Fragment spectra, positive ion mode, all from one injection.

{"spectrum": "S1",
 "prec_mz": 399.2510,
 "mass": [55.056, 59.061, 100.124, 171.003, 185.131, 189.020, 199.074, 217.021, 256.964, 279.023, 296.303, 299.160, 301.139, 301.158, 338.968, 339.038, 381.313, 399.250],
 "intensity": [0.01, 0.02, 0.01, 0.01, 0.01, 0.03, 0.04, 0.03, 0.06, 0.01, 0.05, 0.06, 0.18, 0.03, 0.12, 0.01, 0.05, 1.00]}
The ion is C23H36NaO4+. Another ion of the same compound would help confirm this. Elutes at 223 s.

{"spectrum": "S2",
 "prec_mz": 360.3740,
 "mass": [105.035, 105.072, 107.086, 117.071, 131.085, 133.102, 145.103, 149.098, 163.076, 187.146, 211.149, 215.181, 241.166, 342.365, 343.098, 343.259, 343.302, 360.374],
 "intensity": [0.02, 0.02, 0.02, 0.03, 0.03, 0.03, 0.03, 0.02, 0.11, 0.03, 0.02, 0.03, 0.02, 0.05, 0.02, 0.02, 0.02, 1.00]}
Losses from the precursor: H2O to 342.365. By mass alone: 133.102 C10H13+, 117.071 C9H9+, 107.086 C8H11+. Elutes at 233 s.

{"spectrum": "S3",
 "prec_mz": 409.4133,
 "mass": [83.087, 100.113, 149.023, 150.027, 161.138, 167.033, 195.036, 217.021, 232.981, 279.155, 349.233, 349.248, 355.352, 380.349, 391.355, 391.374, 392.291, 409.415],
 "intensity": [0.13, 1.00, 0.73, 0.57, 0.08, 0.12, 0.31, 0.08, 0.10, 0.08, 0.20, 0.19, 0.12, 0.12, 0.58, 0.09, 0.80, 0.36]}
By mass alone: 100.113 C6H14N+. Elutes at 223 s.

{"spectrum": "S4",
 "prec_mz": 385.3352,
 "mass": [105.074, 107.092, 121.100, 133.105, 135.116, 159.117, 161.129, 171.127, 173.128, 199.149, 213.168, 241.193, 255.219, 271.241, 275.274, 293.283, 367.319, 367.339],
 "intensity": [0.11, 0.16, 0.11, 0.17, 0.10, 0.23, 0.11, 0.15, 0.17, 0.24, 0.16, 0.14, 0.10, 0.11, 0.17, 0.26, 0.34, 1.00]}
By mass alone: 159.117 C12H15+, 135.116 C10H15+. Elutes at 235 s.

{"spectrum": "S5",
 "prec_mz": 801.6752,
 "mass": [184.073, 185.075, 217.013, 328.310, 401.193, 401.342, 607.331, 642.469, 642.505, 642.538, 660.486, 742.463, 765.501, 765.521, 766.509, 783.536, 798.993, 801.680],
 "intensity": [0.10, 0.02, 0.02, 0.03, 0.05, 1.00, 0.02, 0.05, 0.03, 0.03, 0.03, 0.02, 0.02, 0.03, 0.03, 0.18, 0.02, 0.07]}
Best ion formula, uncertain: C54H89O4+. Another ion of the same compound would help confirm this. Estimated probability 0.77. Elutes at 231 s.
Annotated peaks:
- m/z 801.680 C54H89O4+ (precursor)
- m/z 401.342 C27H45O2+
- m/z 184.073 C9H12O4+•

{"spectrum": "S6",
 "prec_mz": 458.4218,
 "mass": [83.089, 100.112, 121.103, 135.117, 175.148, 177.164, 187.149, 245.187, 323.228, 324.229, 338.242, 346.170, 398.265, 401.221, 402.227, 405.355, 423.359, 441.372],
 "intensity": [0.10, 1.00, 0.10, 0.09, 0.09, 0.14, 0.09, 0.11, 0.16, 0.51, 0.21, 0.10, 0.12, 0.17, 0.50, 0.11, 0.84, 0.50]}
By mass alone: 135.117 C10H15+, 100.112 C6H14N+. Elutes at 226 s.

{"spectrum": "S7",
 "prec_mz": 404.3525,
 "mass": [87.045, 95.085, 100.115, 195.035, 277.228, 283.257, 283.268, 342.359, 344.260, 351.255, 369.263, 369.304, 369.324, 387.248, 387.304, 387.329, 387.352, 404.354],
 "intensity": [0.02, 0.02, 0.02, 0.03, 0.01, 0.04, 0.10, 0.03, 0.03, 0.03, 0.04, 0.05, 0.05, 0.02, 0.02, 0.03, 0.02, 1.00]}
Best ion formula, uncertain: C26H46NO2+. A better scan would help confirm this. Elutes at 226 s.

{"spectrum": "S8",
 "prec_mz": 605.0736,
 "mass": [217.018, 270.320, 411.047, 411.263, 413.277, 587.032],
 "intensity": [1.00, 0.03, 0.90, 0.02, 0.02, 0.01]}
Ranked ion formulas (unconfirmed): C24H22NaO17+ (77% of fragment height). Elutes at 231 s.

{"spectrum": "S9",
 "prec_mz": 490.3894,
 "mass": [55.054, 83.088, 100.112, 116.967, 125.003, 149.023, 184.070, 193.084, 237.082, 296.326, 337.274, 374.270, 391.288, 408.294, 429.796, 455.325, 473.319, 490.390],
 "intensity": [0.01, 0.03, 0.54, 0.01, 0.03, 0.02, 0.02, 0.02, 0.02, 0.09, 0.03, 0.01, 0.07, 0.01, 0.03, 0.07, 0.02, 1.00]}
The ion is C30H52NO4+. Class: Steroids and steroid derivatives. A better scan would help confirm this. Estimated probability 0.91. Elutes at 234 s.
Annotated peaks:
- m/z 490.390 C30H52NO4+ (precursor)
- m/z 337.274 C21H37O3+
- m/z 100.112 C6H14N+

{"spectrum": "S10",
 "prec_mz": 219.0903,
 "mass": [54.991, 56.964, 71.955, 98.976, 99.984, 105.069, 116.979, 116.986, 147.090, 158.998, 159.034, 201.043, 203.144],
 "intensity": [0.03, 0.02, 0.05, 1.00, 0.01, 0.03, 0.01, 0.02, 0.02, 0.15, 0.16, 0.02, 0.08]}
Likely metal adduct ion. Estimated probability 0.71. Elutes at 227 s.

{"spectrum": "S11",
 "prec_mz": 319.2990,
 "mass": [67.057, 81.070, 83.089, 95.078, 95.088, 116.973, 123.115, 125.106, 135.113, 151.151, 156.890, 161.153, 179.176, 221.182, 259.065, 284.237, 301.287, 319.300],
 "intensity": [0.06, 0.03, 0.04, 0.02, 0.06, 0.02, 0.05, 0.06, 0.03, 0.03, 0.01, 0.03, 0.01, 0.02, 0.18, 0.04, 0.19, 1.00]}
Best ion formula, uncertain: C22H39O+. Elutes at 235 s.

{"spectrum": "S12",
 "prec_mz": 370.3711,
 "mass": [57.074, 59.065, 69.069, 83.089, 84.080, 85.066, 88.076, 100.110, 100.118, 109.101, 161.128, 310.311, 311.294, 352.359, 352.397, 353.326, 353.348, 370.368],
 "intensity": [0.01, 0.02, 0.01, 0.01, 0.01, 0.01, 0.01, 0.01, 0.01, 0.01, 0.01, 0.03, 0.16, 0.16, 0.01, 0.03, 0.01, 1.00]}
By mass alone: 109.101 C8H13+, 69.069 C5H9+. Elutes at 223 s.

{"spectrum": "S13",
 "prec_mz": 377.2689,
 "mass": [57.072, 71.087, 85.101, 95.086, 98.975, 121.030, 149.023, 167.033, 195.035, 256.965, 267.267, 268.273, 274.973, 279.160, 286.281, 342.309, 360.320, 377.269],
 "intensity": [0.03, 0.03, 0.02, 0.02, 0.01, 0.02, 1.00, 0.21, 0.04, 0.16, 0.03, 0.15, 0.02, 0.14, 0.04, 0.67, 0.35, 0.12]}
Ion C23H37O4+, likely [M+H]+ of C23H36O4; structure open. Class: Benzene and substituted derivatives. Estimated probability 0.98. Elutes at 225 s.
Possible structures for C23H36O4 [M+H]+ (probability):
- 2-O-heptan-2-yl 1-O-octyl benzene-1,2-dicarboxylate, CCCCCCCCOC(=O)c1ccccc1C(=O)OC(C)CCCCC 21%
- CCCCCCCCOC(=O)c1ccccc1C(=O)OC(C)CCC(C)C 10%
- CCCCCCCCOC(=O)c1ccccc1C(=O)OC(C(C)C)C(C)C 5%
- 2-pentadecoxycarbonylbenzoic acid, CCCCCCCCCCCCCCCOC(=O)c1ccccc1C(=O)O 5%
- something else 59%
Annotated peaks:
- m/z 377.269 C23H37O4+ (precursor)
- m/z 279.160 C16H23O4+ (loss of C7H14)
- m/z 167.033 C8H7O4+
- m/z 149.023 C8H5O3+

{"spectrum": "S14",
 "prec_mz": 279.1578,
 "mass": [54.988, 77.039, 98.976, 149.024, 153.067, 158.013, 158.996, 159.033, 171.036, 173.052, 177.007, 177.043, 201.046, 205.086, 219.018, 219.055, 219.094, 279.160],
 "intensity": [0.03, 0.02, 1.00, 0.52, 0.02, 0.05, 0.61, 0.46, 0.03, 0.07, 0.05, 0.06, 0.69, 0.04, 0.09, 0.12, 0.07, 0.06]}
Reads as calcium adduct ion (CaC10H27N2O4+). Estimated probability 0.73. Elutes at 222 s.

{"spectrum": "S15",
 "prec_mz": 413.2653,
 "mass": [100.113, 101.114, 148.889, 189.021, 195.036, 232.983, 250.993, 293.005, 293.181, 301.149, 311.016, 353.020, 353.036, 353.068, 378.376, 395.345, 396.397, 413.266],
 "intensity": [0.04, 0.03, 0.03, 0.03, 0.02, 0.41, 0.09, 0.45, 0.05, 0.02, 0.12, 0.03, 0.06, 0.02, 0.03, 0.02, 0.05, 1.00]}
Best ion formula, uncertain: C24H38NaO4+. Elutes at 233 s.

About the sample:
Organism or sample type: Homo sapiens
Strain: HepG2
Material: cultured liver cells
Method: positive mode QTOF
Data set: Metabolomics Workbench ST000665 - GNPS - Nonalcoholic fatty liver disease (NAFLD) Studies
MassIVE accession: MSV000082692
